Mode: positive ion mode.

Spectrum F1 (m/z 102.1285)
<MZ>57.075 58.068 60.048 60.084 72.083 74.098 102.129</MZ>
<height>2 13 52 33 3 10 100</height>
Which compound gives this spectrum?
Tentative composition C6H16N+. Retention 8.4 min.

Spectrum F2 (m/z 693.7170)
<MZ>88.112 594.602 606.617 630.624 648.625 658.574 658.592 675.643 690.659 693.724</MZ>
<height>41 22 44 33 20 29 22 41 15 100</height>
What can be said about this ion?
Reads as inorganic or metal-containing ion. Estimated probability 0.80. Retention 8.6 min.

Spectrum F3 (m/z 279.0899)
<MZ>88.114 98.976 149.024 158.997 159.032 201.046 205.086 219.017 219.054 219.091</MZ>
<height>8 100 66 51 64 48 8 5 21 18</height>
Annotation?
Reads as metal adduct ion. Estimated probability 0.56. Retention 7.9 min.

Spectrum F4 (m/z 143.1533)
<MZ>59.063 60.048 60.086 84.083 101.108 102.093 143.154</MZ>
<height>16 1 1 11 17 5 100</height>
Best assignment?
Ion C8H19N2+, likely [M+H]+ of C8H18N2; structure open. Retention 7.9 min.

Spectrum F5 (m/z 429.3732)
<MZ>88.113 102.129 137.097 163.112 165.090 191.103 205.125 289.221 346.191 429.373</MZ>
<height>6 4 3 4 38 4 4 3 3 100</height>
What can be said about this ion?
Tentative composition C29H49O2+. Retention 8.0 min.

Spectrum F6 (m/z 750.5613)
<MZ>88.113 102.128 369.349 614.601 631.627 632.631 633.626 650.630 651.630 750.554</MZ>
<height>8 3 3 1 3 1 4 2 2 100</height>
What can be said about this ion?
By mass alone: 102.128 C6H16N+, 88.113 C5H14N+. Retention 8.4 min.

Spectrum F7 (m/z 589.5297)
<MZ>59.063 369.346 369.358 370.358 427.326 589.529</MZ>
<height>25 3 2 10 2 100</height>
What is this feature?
Ion formula C37H69N2O3+; adduct and structure open. Another ion of the same compound would help confirm this. Retention 8.2 min.

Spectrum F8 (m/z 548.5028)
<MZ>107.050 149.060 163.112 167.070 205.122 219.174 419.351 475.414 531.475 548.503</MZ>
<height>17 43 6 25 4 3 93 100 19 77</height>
<assignment>"C7H7O+" "C9H9O2+" "C11H15O+" "C9H11O3+" "" "" "C27H47O3+" "C31H55O3+ loss of C4H11N" "C35H63O3+ loss of NH3" "precursor"</assignment>
What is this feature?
[M+NH4]+ of C35H62O3; probably Irganox 1076, CCCCCCCCCCCCCCCCCCOC(=O)CCc1cc(C(C)(C)C)c(O)c(C(C)(C)C)c1 or a near isomer. Estimated probability 0.87. Retention 8.1 min.
Chance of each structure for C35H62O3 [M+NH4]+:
  Irganox 1076, CCCCCCCCCCCCCCCCCCOC(=O)CCc1cc(C(C)(C)C)c(O)c(C(C)(C)C)c1 (39%)
  octadecyl 3-(2,3-ditert-butyl-4-hydroxyphenyl)propanoate, CCCCCCCCCCCCCCCCCCOC(=O)CCc1ccc(O)c(C(C)(C)C)c1C(C)(C)C (3%)
  something else (58%)

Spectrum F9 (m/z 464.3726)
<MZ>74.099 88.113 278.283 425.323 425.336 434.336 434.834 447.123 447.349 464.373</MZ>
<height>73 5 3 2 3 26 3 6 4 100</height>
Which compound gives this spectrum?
Tentative composition C28H50NO4+. This scan alone may not settle the call. Retention 8.3 min.

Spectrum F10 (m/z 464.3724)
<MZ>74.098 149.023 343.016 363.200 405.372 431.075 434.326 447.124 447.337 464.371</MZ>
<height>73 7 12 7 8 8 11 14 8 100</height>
<assignment>"C4H12N+" "C8H5O3+" "" "" "C27H49O2+ loss of CHNO2" "" "C26H44NO4+ loss of C2H6" "" "" "precursor"</assignment>
Identity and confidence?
Tentative composition C28H50NO4+. Estimated probability 0.76. Retention 7.9 min.

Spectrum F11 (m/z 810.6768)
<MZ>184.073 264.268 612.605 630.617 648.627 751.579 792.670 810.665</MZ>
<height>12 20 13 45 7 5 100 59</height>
<assignment>"C9H12O4+•" "C18H34N+" "" "C42H80NO2+" "C42H82NO3+" "" "C48H90NO7+ loss of H2O" ""</assignment>
What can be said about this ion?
A weak lead: HexCer 42:2;O2, C48H91NO8, [M+H]+. Estimated probability 0.55. Retention 7.9 min.

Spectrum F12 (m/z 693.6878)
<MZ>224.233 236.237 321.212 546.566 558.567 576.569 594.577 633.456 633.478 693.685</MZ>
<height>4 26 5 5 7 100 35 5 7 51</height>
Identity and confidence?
Formula candidates: C44H89N2O3+ (score 0.15, explains 48%). Retention 8.0 min.

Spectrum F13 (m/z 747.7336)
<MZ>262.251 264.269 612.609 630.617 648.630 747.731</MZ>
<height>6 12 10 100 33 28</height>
<assignment>"C18H32N+" "C18H34N+" "" "C42H80NO2+" "C42H82NO3+ loss of C6H13N" "precursor"</assignment>
Annotation?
A weak lead: Cer 48:3;O2, C48H91NO3, [M+NH4]+. Estimated probability 0.64. Retention 8.5 min.

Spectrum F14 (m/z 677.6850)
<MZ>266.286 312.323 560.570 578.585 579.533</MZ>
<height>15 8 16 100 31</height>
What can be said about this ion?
Reads as inorganic or metal-containing ion. Estimated probability 0.80. Retention 8.1 min.

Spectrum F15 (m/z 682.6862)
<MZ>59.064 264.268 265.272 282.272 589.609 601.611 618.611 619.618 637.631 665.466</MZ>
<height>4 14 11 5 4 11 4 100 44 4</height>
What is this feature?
Losses from the precursor: C2H7N to 637.631. Formula candidates: C47H88NO+ (score 0.45, explains 48%). Retention 8.6 min.

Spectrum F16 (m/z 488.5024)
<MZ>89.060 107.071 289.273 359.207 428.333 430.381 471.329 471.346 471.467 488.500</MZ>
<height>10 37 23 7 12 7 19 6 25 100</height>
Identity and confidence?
By mass alone: 107.071 C4H11O3+, 89.060 C4H9O2+. Possible markers: 89.060 (polyethylene glycol unit). Retention 8.0 min.

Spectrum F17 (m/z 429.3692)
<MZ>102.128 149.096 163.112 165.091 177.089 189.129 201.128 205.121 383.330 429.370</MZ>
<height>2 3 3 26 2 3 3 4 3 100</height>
<assignment>"" "C10H13O+" "C11H15O+" "C10H13O2+" "" "C13H17O+" "C14H17O+" "" "C27H43O+ loss of C2H6O" "precursor"</assignment>
Which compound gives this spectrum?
Ion formula C29H49O2+; adduct and structure open. This scan alone may not settle the call. Estimated probability 0.96. Retention 8.7 min.

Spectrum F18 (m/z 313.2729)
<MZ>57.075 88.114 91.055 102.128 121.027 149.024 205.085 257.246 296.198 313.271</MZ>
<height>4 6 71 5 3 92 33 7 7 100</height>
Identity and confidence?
By mass alone: 102.128 C6H16N+, 91.055 C7H7+. Possible markers: 91.055 (benzyl or tropylium). Retention 7.9 min.

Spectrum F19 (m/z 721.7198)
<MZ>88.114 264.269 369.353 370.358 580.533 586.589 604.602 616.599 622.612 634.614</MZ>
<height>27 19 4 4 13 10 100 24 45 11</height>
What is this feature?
Formula candidates: C46H93N2O3+ (score 0.11, explains 55%). Retention 8.3 min.

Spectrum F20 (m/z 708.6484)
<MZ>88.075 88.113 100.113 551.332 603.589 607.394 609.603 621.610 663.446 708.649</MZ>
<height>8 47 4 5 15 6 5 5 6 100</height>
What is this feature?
By mass alone: 100.113 C6H14N+, 88.113 C5H14N+, 88.075 C4H10NO+. Retention 8.1 min.

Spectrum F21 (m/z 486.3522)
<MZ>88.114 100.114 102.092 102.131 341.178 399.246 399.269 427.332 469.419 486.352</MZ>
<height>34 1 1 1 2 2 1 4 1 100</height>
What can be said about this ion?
Tentative composition C28H49NNaO4+. Another ion of the same compound would help confirm this. Retention 8.5 min.

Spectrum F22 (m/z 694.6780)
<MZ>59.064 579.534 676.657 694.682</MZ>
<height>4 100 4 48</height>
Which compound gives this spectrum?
Reads as inorganic or metal-containing ion. Estimated probability 0.80. Retention 8.6 min.

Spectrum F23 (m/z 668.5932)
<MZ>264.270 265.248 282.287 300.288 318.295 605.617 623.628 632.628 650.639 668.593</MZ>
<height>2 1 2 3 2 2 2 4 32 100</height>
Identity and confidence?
Ion formula C42H79NNaO3+; adduct and structure open. Another ion of the same compound would help confirm this. Retention 8.1 min.

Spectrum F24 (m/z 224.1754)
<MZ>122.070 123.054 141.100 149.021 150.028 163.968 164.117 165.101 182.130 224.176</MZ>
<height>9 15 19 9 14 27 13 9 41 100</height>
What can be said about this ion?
Losses from the precursor: C3H6 to 182.130. Retention 8.7 min.

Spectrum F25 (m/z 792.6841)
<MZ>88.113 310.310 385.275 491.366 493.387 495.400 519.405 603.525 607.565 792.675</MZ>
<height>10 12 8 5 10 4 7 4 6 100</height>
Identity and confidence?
By mass alone: 88.113 C5H14N+. Retention 8.5 min.

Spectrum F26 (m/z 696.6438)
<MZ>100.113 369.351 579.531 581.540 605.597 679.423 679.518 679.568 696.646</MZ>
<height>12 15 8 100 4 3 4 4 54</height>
<assignment>"C6H14N+" "C27H45+" "C37H71O4+" "" "" "" "" "" "precursor"</assignment>
Identity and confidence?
Tentative composition C43H86NO5+. Estimated probability 0.77. Retention 8.4 min.

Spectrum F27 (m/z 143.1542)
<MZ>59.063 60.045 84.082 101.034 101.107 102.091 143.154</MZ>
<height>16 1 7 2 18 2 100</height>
<assignment>"" "" "C5H10N+ loss of C3H9N" "" "C5H13N2+ loss of C3H6" "" "precursor"</assignment>
Annotation?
Ion C8H19N2+, likely [M+H]+ of C8H18N2; structure open. Estimated probability 0.87. Retention 8.4 min.
Chance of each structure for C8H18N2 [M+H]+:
  N,N'-di(propan-2-yl)ethene-1,2-diamine, CC(C)NC=CNC(C)C (6%)
  N,N'-di(propan-2-yl)ethanimidamide, CC(=NC(C)C)NC(C)C (6%)
  something else (88%)

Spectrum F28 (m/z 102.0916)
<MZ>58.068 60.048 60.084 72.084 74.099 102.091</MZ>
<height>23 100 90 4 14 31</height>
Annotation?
Tentative composition C5H12NO+. Retention 8.0 min.

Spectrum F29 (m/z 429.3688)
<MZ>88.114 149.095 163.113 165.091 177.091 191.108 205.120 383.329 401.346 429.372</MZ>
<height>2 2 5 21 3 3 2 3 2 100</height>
<assignment>"" "" "C11H15O+" "C10H13O2+" "C11H13O2+" "C12H15O2+" "" "C27H43O+ loss of C2H6O" "" "precursor"</assignment>
Which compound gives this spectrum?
Ion formula C29H49O2+; adduct and structure open. This scan alone may not settle the call. Estimated probability 0.96. Retention 7.9 min.

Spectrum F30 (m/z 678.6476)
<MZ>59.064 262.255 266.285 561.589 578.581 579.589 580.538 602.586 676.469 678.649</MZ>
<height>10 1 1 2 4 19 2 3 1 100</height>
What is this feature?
Reads as inorganic or metal-containing ion. Estimated probability 0.80. Retention 8.1 min.

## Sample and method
Species: Homo sapiens
Sample: clinical group: healthy control; method: reversed-phase LC-MS, positive mode, QTOF; treatment: rest; material: plasma
Study: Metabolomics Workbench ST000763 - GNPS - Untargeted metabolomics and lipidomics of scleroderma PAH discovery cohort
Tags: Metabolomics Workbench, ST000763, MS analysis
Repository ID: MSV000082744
